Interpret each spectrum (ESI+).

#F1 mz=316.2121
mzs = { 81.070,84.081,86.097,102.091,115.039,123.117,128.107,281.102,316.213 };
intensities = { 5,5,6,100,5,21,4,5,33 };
Ion C16H30NO5+, likely [M+H]+ of C16H29NO5; structure open. Likely class: Fatty Acyls. Retention time: 200 s.
Candidates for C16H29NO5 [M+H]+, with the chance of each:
11% COC(=O)CCC(=O)OCCN1C(C)(C)CC(O)CC1(C)C
3% CC1(C)CC(OC(=O)CCCC(=O)O)CC(C)(C)N1CCO (in silico)
3% COC(=O)CCC(=O)OC1CC(C)(C)N(CCO)C(C)(C)C1 (in silico)
83% other
Peak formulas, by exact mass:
m/z 81.070 C6H9+
m/z 84.081 C5H10N+
m/z 86.097 C5H12N+
m/z 102.091 C5H12NO+
m/z 115.039 C5H7O3+
m/z 123.117 C9H15+
m/z 128.107 C7H14NO+
m/z 316.213 precursor

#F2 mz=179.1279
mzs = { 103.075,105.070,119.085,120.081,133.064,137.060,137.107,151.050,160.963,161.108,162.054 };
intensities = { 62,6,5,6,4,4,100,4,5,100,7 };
Best ion formula, uncertain: C8H19O4+. Some main peaks are unassigned, so the spectrum may be mixed. Retention time: 190 s.

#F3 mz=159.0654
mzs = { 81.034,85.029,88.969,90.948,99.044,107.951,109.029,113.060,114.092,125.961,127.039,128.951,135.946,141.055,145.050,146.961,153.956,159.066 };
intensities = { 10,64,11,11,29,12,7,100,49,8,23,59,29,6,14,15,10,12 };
Neutral losses: CH4O to 127.039, CH2O2 to 113.060, C2H4O2 to 99.044. Low-mass fragments fit 145.050 C6H9O4+, 141.055 C7H9O3+, 127.039 C6H7O3+, 113.060 C6H9O2+, 99.044 C5H7O2+, 85.029 C4H5O2+, 81.034 C5H5O+. Retention time: 188 s.

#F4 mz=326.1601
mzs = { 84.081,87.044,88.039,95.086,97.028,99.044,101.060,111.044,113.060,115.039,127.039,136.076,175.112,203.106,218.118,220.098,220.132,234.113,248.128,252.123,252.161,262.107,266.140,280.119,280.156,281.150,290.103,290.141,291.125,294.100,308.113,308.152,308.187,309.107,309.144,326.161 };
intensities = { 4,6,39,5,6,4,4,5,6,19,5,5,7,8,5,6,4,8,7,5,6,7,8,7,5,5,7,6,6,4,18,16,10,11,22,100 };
Ion C16H24NO6+, likely [M+H]+ of C16H23NO6; structure open. Retention time: 200 s.
Peak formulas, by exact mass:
m/z 84.081 C5H10N+
m/z 87.044 C4H7O2+
m/z 88.039 C3H6NO2+
m/z 95.086 C7H11+
m/z 97.028 C5H5O2+
m/z 99.044 C5H7O2+
m/z 101.060 C5H9O2+
m/z 111.044 C6H7O2+
m/z 113.060 C6H9O2+
m/z 115.039 C5H7O3+
m/z 127.039 C6H7O3+
m/z 136.076 C8H10NO+
m/z 175.112 C12H15O+
m/z 203.106 C13H15O2+
m/z 218.118 C13H16NO2+
m/z 220.098 C12H14NO3+
m/z 234.113 C13H16NO3+ loss of C3H8O3
m/z 248.128 C14H18NO3+ loss of C2H6O3
m/z 252.123 C13H18NO4+ loss of C3H6O2
m/z 262.107 C14H16NO4+ loss of C2H8O2
m/z 266.140 C14H20NO4+ loss of C2H4O2
m/z 280.119 C14H18NO5+ loss of C2H6O
m/z 326.161 precursor

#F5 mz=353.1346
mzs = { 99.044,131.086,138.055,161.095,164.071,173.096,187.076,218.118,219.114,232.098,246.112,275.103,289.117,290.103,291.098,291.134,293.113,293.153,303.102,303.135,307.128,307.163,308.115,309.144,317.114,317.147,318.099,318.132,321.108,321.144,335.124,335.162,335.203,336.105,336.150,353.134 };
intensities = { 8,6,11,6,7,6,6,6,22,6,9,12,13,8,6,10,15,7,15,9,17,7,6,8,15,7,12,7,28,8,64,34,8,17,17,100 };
Best ion formula, uncertain: C16H21N2O7+. Retention time: 201 s.
Peak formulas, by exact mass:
m/z 99.044 C5H7O2+
m/z 131.086 C10H11+
m/z 138.055 C7H8NO2+
m/z 161.095 C11H13O+
m/z 164.071 C9H10NO2+
m/z 173.096 C12H13O+
m/z 187.076 C12H11O2+
m/z 218.118 C13H16NO2+
m/z 232.098 C13H14NO3+
m/z 246.112 C14H16NO3+
m/z 275.103 C14H15N2O4+ loss of C2H6O3
m/z 289.117 C12H19NO7+•
m/z 290.103 C15H16NO5+ loss of CH5NO2
m/z 291.098 C14H15N2O5+ loss of C2H6O2
m/z 291.134 C15H19N2O4+ loss of CH2O3
m/z 293.113 C14H17N2O5+ loss of C2H4O2
m/z 309.144 C15H21N2O5+ loss of CO2
m/z 317.114 C16H17N2O5+ loss of 2 H2O
m/z 321.108 C15H17N2O6+ loss of CH4O
m/z 335.124 C16H19N2O6+ loss of H2O
m/z 353.134 precursor

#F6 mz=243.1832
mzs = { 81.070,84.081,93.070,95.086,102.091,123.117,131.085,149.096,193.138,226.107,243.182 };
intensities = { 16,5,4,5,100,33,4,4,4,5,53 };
Low-mass fragments fit 123.117 C9H15+, 102.091 C5H12NO+, 84.081 C5H10N+, 81.070 C6H9+. Retention time: 191 s.

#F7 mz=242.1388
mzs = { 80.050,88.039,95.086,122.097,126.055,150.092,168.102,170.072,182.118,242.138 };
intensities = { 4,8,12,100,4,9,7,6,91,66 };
Tentatively C=C(C)C1CNC(C(=O)OC)C1CC(=O)OC (C12H19NO4, [M+H]+). Likely class: Carboxylic acids and derivatives. Retention time: 209 s.
Candidates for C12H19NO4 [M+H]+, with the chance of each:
63% C=C(C)C1CNC(C(=O)OC)C1CC(=O)OC
37% other
Peak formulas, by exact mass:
m/z 80.050 C5H6N+
m/z 88.039 C3H6NO2+
m/z 95.086 C7H11+
m/z 122.097 C8H12N+
m/z 126.055 C6H8NO2+
m/z 150.092 C9H12NO+ loss of C3H8O3
m/z 168.102 C9H14NO2+ loss of C3H6O2
m/z 182.118 C10H16NO2+ loss of C2H4O2
m/z 242.138 precursor

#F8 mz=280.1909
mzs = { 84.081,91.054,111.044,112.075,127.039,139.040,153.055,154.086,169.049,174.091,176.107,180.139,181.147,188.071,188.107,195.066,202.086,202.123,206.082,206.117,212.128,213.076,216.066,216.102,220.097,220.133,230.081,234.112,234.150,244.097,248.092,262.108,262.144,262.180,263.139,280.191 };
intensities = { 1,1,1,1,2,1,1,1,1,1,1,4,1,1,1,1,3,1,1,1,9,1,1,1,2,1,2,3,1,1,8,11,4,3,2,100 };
Best ion formula, uncertain: C16H26NO3+. Retention time: 211 s.

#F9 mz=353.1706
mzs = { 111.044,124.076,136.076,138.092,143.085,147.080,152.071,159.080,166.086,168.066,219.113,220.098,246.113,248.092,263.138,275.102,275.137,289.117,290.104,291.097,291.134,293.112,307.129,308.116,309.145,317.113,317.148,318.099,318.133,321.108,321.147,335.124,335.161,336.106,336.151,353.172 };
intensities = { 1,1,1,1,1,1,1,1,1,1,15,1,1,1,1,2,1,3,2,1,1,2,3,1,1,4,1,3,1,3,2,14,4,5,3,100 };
Neutral losses: H2O to 335.161, C2H6O to 307.129. Low-mass fragments fit 168.066 C8H10NO3+, 152.071 C8H10NO2+, 143.085 C11H11+, 138.092 C8H12NO+, 136.076 C8H10NO+, 124.076 C7H10NO+, 111.044 C6H7O2+. Retention time: 197 s.

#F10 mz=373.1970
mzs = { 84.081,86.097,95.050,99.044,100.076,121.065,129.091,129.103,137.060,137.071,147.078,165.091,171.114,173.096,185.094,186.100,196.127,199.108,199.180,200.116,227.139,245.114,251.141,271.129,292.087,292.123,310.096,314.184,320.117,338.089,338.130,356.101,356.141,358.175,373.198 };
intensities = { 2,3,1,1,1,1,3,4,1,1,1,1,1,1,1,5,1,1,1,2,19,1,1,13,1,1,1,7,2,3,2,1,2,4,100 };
Ranked ion formulas (unconfirmed): C17H29N2O7+ (score 0.43, explains 68%). Neutral losses: C6H10O4 to 227.139. Low-mass fragments fit 137.060 C8H9O2+, 129.103 C6H13N2O+, 129.091 C7H13O2+, 99.044 C5H7O2+, 86.097 C5H12N+, 84.081 C5H10N+. Commonly read as 86.097 (leucine or isoleucine immonium), though other structures fit. Retention time: 205 s.

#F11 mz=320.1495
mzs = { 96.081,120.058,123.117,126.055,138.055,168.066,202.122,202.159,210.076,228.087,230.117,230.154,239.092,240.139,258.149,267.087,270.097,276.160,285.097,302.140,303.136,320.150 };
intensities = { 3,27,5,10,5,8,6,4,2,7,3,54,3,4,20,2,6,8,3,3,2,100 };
Best ion formula, uncertain: C17H22NO5+. A better scan would help confirm this. Retention time: 199 s.
Peak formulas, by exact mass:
m/z 96.081 C6H10N+
m/z 120.058 C8H8O+•
m/z 123.117 C9H15+
m/z 126.055 C6H8NO2+
m/z 138.055 C7H8NO2+
m/z 168.066 C8H10NO3+
m/z 202.122 C13H16NO+
m/z 202.159 C14H20N+
m/z 210.076 C10H12NO4+
m/z 228.087 C10H14NO5+ loss of C7H8
m/z 230.117 C14H16NO2+ loss of C3H6O3
m/z 230.154 C15H20NO+ loss of C2H2O4
m/z 239.092 C12H15O5+ loss of C5H7N
m/z 240.139 C16H18NO+ loss of CH4O4
m/z 258.149 C16H20NO2+ loss of CH2O3
m/z 276.160 C16H22NO3+ loss of CO2
m/z 320.150 precursor

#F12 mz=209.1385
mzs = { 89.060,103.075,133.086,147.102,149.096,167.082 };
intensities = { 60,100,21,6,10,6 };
Likely COCCOCCOCCOCCO (C9H20O5, [M+H]+). Likely class: Organooxygen compounds. Retention time: 201 s.
Candidates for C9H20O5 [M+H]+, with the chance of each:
81% COCCOCCOCCOCCO
19% other
Peak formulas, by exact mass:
m/z 89.060 C4H9O2+
m/z 103.075 C5H11O2+ (piece *CCOCCOC)
m/z 133.086 C6H13O3+ loss of C3H8O2
m/z 147.102 C7H15O3+ (piece *CCOCCOCCOC)

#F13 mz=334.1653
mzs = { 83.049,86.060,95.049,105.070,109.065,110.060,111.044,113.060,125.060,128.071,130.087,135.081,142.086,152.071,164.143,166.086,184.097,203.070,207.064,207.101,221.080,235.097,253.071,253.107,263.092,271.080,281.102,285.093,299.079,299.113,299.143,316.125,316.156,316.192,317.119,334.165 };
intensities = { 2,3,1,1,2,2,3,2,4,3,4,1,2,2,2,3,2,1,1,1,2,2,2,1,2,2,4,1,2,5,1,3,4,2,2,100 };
Low-mass fragments fit 166.086 C9H12NO2+, 164.143 C11H18N+, 152.071 C8H10NO2+, 142.086 C7H12NO2+, 135.081 C9H11O+, 130.087 C6H12NO2+, 128.071 C6H10NO2+, 125.060 C7H9O2+, 113.060 C6H9O2+, 111.044 C6H7O2+, 110.060 C6H8NO+, 109.065 C7H9O+, 105.070 C8H9+, 95.049 C6H7O+, 86.060 C4H8NO+, 83.049 C5H7O+. Retention time: 202 s.

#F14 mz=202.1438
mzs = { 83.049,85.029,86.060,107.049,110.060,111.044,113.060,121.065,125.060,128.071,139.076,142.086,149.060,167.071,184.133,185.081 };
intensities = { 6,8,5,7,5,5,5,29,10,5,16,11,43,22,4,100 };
Best ion formula, uncertain: C10H20NO3+. Some main peaks are unassigned, so the spectrum may be mixed. Retention time: 197 s.

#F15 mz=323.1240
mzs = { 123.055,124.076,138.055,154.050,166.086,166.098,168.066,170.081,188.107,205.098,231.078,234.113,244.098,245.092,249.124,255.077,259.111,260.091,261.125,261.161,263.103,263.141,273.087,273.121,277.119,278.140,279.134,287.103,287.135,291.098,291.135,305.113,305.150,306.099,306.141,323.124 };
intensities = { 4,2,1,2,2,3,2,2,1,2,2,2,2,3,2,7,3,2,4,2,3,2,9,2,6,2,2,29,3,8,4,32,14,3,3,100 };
Ion C15H19N2O6+, likely [M+H]+ of C15H18N2O6; structure open. Retention time: 193 s.
Peak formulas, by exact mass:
m/z 123.055 C6H7N2O+
m/z 124.076 C7H10NO+
m/z 138.055 C7H8NO2+
m/z 154.050 C7H8NO3+
m/z 166.086 C9H12NO2+
m/z 168.066 C8H10NO3+
m/z 170.081 C8H12NO3+
m/z 188.107 C12H14NO+
m/z 205.098 C11H13N2O2+
m/z 234.113 C13H16NO3+ loss of C2H3NO3
m/z 244.098 C14H14NO3+ loss of CH5NO3
m/z 245.092 C13H13N2O3+ loss of C2H6O3
m/z 249.124 C13H17N2O3+ loss of C2H2O3
m/z 255.077 C14H11N2O3+ loss of CH8O3
m/z 260.091 C14H14NO4+ loss of CH5NO2
m/z 263.103 C13H15N2O4+ loss of C2H4O2
m/z 273.087 C14H13N2O4+ loss of CH6O2
m/z 277.119 C14H17N2O4+ loss of CH2O2
m/z 279.134 C14H19N2O4+ loss of CO2
m/z 287.103 C15H15N2O4+ loss of 2 H2O
m/z 291.098 C14H15N2O5+ loss of CH4O
m/z 305.113 C15H17N2O5+ loss of H2O
m/z 323.124 precursor

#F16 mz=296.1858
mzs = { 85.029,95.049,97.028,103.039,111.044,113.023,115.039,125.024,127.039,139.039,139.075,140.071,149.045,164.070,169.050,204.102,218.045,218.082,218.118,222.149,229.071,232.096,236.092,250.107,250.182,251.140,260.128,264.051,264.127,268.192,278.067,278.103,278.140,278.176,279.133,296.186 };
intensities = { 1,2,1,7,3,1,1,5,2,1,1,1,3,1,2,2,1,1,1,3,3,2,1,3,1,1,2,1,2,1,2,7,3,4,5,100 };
Best ion formula, uncertain: C16H26NO4+. Retention time: 207 s.

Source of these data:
Instrument: Q Exactive
Preparation in this study: Dissolved organic matter, solid-phase extracted (PPL); LC-MS/MS on Q Exactive, positive mode.
Method: Q Exactive, positive mode, MS2
Material: dissolved organic matter
Project: DOM Interlab-LCMS Lab1
